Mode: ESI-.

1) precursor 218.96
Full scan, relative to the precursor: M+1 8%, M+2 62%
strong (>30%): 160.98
Ion formula probably C8H5Cl2O3-. RT 42.4 min. Energy setting: 35.

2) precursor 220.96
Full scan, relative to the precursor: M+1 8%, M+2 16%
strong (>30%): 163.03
Ion formula probably C8H5Cl2O3-. What was isolated is the M+2 isotope of that ion. RT 42.4 min. Energy setting: 35.

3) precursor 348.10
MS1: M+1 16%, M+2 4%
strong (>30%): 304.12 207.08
[M-H]- of C16H19N3O4S; a weak lead is Ampicillin, CC1(C)SC2C(NC(=O)C(N)c3ccccc3)C(=O)N2C1C(=O)O or something close to it. This scan alone may not settle the call. RT 42.4 min. Energy setting: 35.
Chance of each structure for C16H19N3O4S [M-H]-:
Ampicillin, CC1(C)SC2C(NC(=O)C(N)c3ccccc3)C(=O)N2C1C(=O)O 0.56
CC1(C)SC2CN(NC(=O)Cc3ccccc3)C(=O)N2C1C(=O)O 0.03
CC1(C(=O)O)CSC2C(NC(=O)C(N)c3ccccc3)C(=O)N2C1 0.03
not listed 0.38

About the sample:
Listed for the study as a whole: Jatropha curcas, blank sample
Acquired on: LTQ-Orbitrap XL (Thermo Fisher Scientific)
Run details: tissue: fruit; organism: Jatropha curcas; isolate: KDRI2022_SE15_JC0001
Title: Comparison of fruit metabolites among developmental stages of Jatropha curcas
